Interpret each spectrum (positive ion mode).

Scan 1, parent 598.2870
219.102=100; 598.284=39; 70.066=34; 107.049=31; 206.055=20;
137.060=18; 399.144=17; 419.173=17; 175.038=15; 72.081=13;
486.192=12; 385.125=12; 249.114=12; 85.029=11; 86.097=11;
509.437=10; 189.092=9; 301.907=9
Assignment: Fragments with one fitting formula: 86.097 C5H12N+, 85.029 C4H5O2+, 72.081 C4H10N+, 70.066 C4H8N+. Retention time: 9.7 min.

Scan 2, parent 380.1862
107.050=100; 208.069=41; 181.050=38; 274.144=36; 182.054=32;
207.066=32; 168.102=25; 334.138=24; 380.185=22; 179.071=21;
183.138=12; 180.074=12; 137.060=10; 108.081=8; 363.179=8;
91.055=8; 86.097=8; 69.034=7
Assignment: Likely formula C23H25NO4 ([M+H]+, ion C23H26NO4+). A better scan would help confirm this. Retention time: 9.4 min.
Fragment ions: m/z 69.034 C4H5O+ | m/z 86.097 C5H12N+ | m/z 91.055 C7H7+ | m/z 107.050 C7H7O+ | m/z 108.081 C7H10N+ | m/z 137.060 C8H9O2+ | m/z 168.102 C9H14NO2+ | m/z 179.071 C10H11O3+ | m/z 181.050 C9H9O4+ | m/z 183.138 C11H19O2+ | m/z 207.066 C11H11O4+ | m/z 274.144 C16H20NO3+ | m/z 380.185 C23H26NO4+ (precursor)

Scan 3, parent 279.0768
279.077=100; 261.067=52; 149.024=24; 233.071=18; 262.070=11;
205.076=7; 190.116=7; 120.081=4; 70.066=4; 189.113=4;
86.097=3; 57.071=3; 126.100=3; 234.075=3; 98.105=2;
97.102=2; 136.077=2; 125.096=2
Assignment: Likely formula C16H10N2O3 ([M+H]+, ion C16H11N2O3+). Retention time: 9.2 min.
Fragment ions: m/z 149.024 C8H5O3+ | m/z 205.076 C14H9N2+ loss of C2H2O3 | m/z 233.071 C15H9N2O+ loss of CH2O2 | m/z 261.067 C16H9N2O2+ loss of H2O | m/z 279.077 C16H11N2O3+ (precursor)

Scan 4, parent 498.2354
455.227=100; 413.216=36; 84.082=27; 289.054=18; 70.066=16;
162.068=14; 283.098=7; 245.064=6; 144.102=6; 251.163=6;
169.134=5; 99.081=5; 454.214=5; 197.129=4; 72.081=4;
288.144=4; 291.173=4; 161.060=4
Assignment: Fragments with one fitting formula: 169.134 C9H17N2O+, 144.102 C7H14NO2+, 84.082 C5H10N+, 70.066 C4H8N+. Retention time: 9.5 min.

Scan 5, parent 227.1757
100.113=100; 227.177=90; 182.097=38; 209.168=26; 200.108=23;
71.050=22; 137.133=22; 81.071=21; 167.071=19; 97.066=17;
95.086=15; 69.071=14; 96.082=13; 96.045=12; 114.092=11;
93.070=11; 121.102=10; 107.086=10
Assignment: Best ion formula, uncertain: C12H23N2O2+. Retention time: 9.6 min.
Chance of each structure for C12H22N2O2 [M+H]+: 1,8-diazacyclotetradeca-7,14-diene-7,14-diol, OC1=NCCCCCC(O)=NCCCCC1 (29%) | 6-(2-hydroxy-cyclopentyl)-7-oxo-heptanamidine, N=C(N)CCCCC(C=O)C1CCCC1O (5%) | not listed (66%)
Fragment ions: m/z 69.071 C5H9+ | m/z 71.050 C4H7O+ | m/z 81.071 C6H9+ | m/z 93.070 C7H9+ | m/z 95.086 C7H11+ | m/z 96.045 C5H6NO+ | m/z 96.082 C6H10N+ | m/z 97.066 C6H9O+ | m/z 100.113 C6H14N+ | m/z 107.086 C8H11+ | m/z 114.092 C6H12NO+ | m/z 121.102 C9H13+ | m/z 137.133 C10H17+ loss of C2H6N2O2 | m/z 227.177 C12H23N2O2+ (precursor)

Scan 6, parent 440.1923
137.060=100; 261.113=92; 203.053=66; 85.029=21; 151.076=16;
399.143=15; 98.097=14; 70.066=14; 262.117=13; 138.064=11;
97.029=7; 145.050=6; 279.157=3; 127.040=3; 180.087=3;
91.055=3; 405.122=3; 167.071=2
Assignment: Tentatively COc1cc(CCc2cc(O)cc(OC3OC(CO)C(O)C(O)C3O)c2)ccc1O or a related isomer (C21H26O9, [M+NH4]+). Class: Stilbenes. Retention time: 9.5 min.
Fragment ions: m/z 85.029 C4H5O2+ | m/z 97.029 C5H5O2+ | m/z 137.060 C8H9O2+ | m/z 145.050 C6H9O4+ | m/z 151.076 C9H11O2+ | m/z 261.113 C15H17O4+

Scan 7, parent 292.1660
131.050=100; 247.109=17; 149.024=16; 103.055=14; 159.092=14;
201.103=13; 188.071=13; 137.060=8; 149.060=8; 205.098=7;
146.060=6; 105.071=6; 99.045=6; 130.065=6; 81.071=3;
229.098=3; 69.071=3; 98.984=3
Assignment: Mass differences fit C2H7N to 247.109, C3H9NO2 to 201.103. Candidate ion formulas, none certain: C15H22N3O3+, score 0.65. Under C15H22N3O3+: fragments: 247.109 C13H15N2O3+, 205.098 C11H13N2O2+, 201.103 C12H13N2O+, 188.071 C11H10NO2+, 159.092 C10H11N2+, 149.060 C9H9O2+, 149.024 C8H5O3+, 146.060 C9H8NO+, 137.060 C8H9O2+, 131.050 C9H7O+, 130.065 C9H8N+, 105.071 C8H9+, 103.055 C8H7+, 99.045 C5H7O2+. Retention time: 9.7 min.

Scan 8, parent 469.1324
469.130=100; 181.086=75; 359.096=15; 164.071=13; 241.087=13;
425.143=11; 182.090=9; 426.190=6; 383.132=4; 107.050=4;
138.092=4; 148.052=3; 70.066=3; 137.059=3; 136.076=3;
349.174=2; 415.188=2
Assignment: Fragments with one fitting formula: 138.092 C8H12NO+, 107.050 C7H7O+. Retention time: 9.2 min.

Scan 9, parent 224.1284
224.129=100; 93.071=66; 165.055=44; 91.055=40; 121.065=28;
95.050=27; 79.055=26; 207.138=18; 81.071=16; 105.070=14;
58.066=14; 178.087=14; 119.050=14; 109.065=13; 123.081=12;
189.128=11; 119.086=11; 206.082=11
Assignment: Best ion formula, uncertain: C12H18NO3+. Retention time: 9.6 min.
Fragment ions: m/z 58.066 C3H8N+ | m/z 79.055 C6H7+ | m/z 81.071 C6H9+ | m/z 91.055 C7H7+ | m/z 93.071 C7H9+ | m/z 95.050 C6H7O+ | m/z 105.070 C8H9+ | m/z 109.065 C7H9O+ | m/z 119.050 C8H7O+ | m/z 119.086 C9H11+ | m/z 121.065 C8H9O+ | m/z 123.081 C8H11O+ | m/z 165.055 C9H9O3+ loss of C3H9N | m/z 178.087 C10H12NO2+ loss of C2H6O | m/z 224.129 C12H18NO3+ (precursor)

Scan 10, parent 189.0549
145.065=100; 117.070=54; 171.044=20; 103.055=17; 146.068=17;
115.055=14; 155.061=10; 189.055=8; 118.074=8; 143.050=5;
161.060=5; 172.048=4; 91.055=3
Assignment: Likely formula C11H8O3 ([M+H]+, ion C11H9O3+). Retention time: 9.2 min.
Chance of each structure for C11H8O3 [M+H]+: 6-Hydroxy-2-naphthoic acid, O=C(O)c1ccc2cc(O)ccc2c1 (7%) | 3-(furan-2-yl)benzoic acid, O=C(O)c1cccc(-c2ccco2)c1 (5%) | not listed (88%)
Fragment ions: m/z 103.055 C8H7+ loss of C3H2O3 | m/z 115.055 C9H7+ loss of C2H2O3 | m/z 117.070 C9H9+ loss of C2O3 | m/z 143.050 C10H7O+ loss of CH2O2 | m/z 145.065 C10H9O+ loss of CO2 | m/z 161.060 C10H9O2+ loss of CO | m/z 171.044 C11H7O2+ loss of H2O | m/z 189.055 C11H9O3+ (precursor)

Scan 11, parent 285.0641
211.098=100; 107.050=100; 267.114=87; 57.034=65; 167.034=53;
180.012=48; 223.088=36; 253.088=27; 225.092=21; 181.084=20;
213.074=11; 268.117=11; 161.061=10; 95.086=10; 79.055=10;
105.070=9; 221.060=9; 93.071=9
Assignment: Fragments with one fitting formula: 107.050 C7H7O+, 105.070 C8H9+, 95.086 C7H11+, 93.071 C7H9+, 79.055 C6H7+. Retention time: 9.8 min.

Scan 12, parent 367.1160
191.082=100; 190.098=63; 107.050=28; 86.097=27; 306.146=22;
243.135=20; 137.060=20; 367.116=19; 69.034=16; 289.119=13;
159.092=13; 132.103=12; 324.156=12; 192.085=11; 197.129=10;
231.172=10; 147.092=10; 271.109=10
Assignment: Fragments with one fitting formula: 159.092 C10H11N2+, 147.092 C9H11N2+, 132.103 C6H14NO2+, 107.050 C7H7O+, 86.097 C5H12N+. Retention time: 9.1 min.

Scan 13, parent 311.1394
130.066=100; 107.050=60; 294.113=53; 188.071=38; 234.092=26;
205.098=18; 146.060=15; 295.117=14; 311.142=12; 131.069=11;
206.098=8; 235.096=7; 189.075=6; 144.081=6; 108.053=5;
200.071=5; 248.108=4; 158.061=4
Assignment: Tentatively O=C(O)C(Cc1c[nH]c2ccccc12)NCc1ccc(O)cc1 or a related isomer (C18H18N2O3, [M+H]+). Retention time: 9.2 min.
Chance of each structure for C18H18N2O3 [M+H]+: O=C(O)C(Cc1c[nH]c2ccccc12)NCc1ccc(O)cc1 (28%) | O=C(O)C(Cc1c[nH]c2ccccc12)NCc1ccccc1O (4%) | not listed (68%)
Fragment ions: m/z 107.050 C7H7O+ | m/z 130.066 C9H8N+ | m/z 144.081 C10H10N+ | m/z 146.060 C9H8NO+ | m/z 188.071 C11H10NO2+ | m/z 200.071 C12H10NO2+ | m/z 205.098 C11H13N2O2+ | m/z 206.098 C15H12N+ | m/z 234.092 C16H12NO+ loss of C2H7NO2 | m/z 248.108 C17H14NO+ loss of CH5NO2 | m/z 294.113 C18H16NO3+ loss of NH3 | m/z 311.142 C18H19N2O3+ (precursor)

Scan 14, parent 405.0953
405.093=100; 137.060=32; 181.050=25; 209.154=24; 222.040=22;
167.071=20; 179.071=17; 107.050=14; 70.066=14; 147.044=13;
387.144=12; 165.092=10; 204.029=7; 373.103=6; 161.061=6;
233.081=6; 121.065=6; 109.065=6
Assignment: Fragments with one fitting formula: 121.065 C8H9O+, 109.065 C7H9O+, 107.050 C7H7O+, 70.066 C4H8N+. Retention time: 9.2 min.

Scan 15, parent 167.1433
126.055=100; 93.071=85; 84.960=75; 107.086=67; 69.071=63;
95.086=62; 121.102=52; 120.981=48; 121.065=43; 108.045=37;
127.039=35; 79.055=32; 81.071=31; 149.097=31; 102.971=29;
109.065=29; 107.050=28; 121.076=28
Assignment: Likely formula C11H18O ([M+H]+, ion C11H19O+). Retention time: 9.3 min.

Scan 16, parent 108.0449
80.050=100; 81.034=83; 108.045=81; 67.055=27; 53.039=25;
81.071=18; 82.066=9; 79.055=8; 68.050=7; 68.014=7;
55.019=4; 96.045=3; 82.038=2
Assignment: Mass differences fit HCN to 81.034, CO to 80.050. Candidate ion formulas, none certain: C6H6NO+, score 0.59. Under C6H6NO+: main product ions: 81.034 C5H5O+, 80.050 C5H6N+, 68.014 C3H2NO+, 55.019 C3H3O+, 53.039 C4H5+. Retention time: 9.2 min.

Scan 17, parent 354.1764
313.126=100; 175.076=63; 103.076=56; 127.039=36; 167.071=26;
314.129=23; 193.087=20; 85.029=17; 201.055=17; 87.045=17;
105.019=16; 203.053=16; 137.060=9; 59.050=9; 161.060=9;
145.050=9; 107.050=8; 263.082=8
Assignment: Likely formula C14H24O9 ([M+NH4]+, ion C14H28NO9+). A better scan would help confirm this. Retention time: 9.1 min.
Fragment ions: m/z 59.050 C3H7O+ | m/z 85.029 C4H5O2+ | m/z 87.045 C4H7O2+ | m/z 103.076 C5H11O2+ | m/z 105.019 C3H5O4+ | m/z 107.050 C7H7O+ | m/z 127.039 C6H7O3+ | m/z 137.060 C8H9O2+ | m/z 145.050 C6H9O4+ | m/z 161.060 C10H9O2+ | m/z 167.071 C9H11O3+ | m/z 175.076 C11H11O2+ | m/z 193.087 C11H13O3+

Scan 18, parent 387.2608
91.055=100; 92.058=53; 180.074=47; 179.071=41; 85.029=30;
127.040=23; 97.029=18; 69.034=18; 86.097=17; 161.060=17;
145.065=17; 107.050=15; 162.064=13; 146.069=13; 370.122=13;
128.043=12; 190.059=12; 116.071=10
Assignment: Likely formula C18H34N4O5 ([M+H]+, ion C18H35N4O5+). Class: Polypeptides. A better scan would help confirm this. Retention time: 9.3 min.
Chance of each structure for C18H34N4O5 [M+H]+: CCC(C)C(N)C(=O)NC(C)C(=O)NC(C)C(=O)NC(C(=O)O)C(C)CC (4%) | CC(C)CC(N)C(=O)NC(C)C(=O)NC(C)C(=O)NC(CC(C)C)C(=O)O (in silico) (3%) | CC(C)CC(NC(=O)C(C)NC(=O)C(CC(C)C)NC(=O)C(C)N)C(=O)O (3%) | not listed (90%)
Fragment ions: m/z 69.034 C4H5O+ | m/z 85.029 C4H5O2+ | m/z 86.097 C5H12N+ | m/z 91.055 C7H7+ | m/z 97.029 C5H5O2+ | m/z 107.050 C7H7O+ | m/z 116.071 C5H10NO2+ | m/z 127.040 C6H7O3+ | m/z 145.065 C10H9O+ | m/z 161.060 C10H9O2+ | m/z 179.071 C10H11O3+

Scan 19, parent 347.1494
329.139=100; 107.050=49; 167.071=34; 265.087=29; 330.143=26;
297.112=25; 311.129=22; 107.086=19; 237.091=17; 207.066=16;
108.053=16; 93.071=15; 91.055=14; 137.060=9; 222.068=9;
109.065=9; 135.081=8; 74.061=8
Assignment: Likely formula C19H22O6 ([M+H]+, ion C19H23O6+). Retention time: 9.7 min.
Fragment ions: m/z 91.055 C7H7+ | m/z 93.071 C7H9+ | m/z 107.050 C7H7O+ | m/z 107.086 C8H11+ | m/z 109.065 C7H9O+ | m/z 135.081 C9H11O+ | m/z 137.060 C8H9O2+ | m/z 167.071 C9H11O3+ | m/z 207.066 C11H11O4+ | m/z 237.091 C16H13O2+ | m/z 265.087 C17H13O3+ loss of C2H10O3 | m/z 311.129 C19H19O4+ loss of 2 H2O

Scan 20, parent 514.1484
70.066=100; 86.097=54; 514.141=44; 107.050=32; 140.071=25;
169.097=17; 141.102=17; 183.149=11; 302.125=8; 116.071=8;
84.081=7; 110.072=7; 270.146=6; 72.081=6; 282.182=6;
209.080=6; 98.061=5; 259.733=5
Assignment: Fragments with one fitting formula: 116.071 C5H10NO2+, 110.072 C5H8N3+, 107.050 C7H7O+, 98.061 C5H8NO+, 86.097 C5H12N+, 84.081 C5H10N+, 72.081 C4H10N+. Retention time: 9.1 min.

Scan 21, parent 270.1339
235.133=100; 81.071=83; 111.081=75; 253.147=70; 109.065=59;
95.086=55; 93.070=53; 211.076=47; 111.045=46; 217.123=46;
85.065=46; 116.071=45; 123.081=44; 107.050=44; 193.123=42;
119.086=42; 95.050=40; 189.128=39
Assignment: Best ion formula, uncertain: C13H20NO5+. Retention time: 9.2 min.
Fragment ions: m/z 81.071 C6H9+ | m/z 85.065 C5H9O+ | m/z 93.070 C7H9+ | m/z 95.050 C6H7O+ | m/z 95.086 C7H11+ | m/z 107.050 C7H7O+ | m/z 109.065 C7H9O+ | m/z 111.045 C6H7O2+ | m/z 111.081 C7H11O+ | m/z 119.086 C9H11+ | m/z 123.081 C8H11O+ | m/z 193.123 C12H17O2+ loss of CH3NO3

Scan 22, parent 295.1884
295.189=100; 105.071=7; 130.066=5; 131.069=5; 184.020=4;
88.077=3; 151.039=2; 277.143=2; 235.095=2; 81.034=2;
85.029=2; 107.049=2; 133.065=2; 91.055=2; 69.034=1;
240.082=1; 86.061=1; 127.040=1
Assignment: Fragments with one fitting formula: 130.066 C9H8N+, 91.055 C7H7+, 88.077 C4H10NO+, 86.061 C4H8NO+, 85.029 C4H5O2+, 81.034 C5H5O+, 69.034 C4H5O+. Retention time: 9.3 min.

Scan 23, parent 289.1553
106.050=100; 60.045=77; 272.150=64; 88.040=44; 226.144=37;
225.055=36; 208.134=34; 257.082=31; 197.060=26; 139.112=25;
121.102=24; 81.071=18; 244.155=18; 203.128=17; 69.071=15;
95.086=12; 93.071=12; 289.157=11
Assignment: Likely formula C16H20N2O3 ([M+H]+, ion C16H21N2O3+). A better scan would help confirm this. Retention time: 9.1 min.
Fragment ions: m/z 60.045 C2H6NO+ | m/z 69.071 C5H9+ | m/z 81.071 C6H9+ | m/z 88.040 C3H6NO2+ | m/z 93.071 C7H9+ | m/z 95.086 C7H11+ | m/z 106.050 C3H8NO3+ | m/z 121.102 C9H13+ | m/z 139.112 C9H15O+ | m/z 197.060 C13H9O2+ loss of C3H12N2O | m/z 208.134 C12H18NO2+ loss of C4H3NO | m/z 289.157 C16H21N2O3+ (precursor)

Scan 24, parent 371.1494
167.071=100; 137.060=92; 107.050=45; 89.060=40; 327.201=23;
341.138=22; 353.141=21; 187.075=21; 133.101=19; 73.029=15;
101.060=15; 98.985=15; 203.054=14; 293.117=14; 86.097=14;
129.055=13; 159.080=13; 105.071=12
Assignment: Fragments with one fitting formula: 129.055 C6H9O3+, 107.050 C7H7O+, 105.071 C8H9+, 101.060 C5H9O2+, 89.060 C4H9O2+, 86.097 C5H12N+, 73.029 C3H5O2+. Retention time: 9.6 min.

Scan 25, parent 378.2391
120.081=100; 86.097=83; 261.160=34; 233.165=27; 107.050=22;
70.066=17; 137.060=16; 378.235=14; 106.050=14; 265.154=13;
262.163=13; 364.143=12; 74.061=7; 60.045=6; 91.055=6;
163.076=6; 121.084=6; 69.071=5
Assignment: Likely formula C20H31N3O4 ([M+H]+, ion C20H32N3O4+). Retention time: 9.8 min.
Chance of each structure for C20H31N3O4 [M+H]+: Ile-Phe-Val, CCC(C)C(N)C(=O)NC(Cc1ccccc1)C(=O)NC(C(=O)O)C(C)C (12%) | not listed (88%)
Fragment ions: m/z 60.045 C2H6NO+ | m/z 69.071 C5H9+ | m/z 70.066 C4H8N+ | m/z 74.061 C3H8NO+ | m/z 86.097 C5H12N+ | m/z 91.055 C7H7+ | m/z 106.050 C3H8NO3+ | m/z 107.050 C7H7O+ | m/z 120.081 C8H10N+ | m/z 137.060 C8H9O2+ | m/z 163.076 C10H11O2+

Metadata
Species: Cyrtopodium glutiniferum
Instrument: Q Exactive Plus
Preparation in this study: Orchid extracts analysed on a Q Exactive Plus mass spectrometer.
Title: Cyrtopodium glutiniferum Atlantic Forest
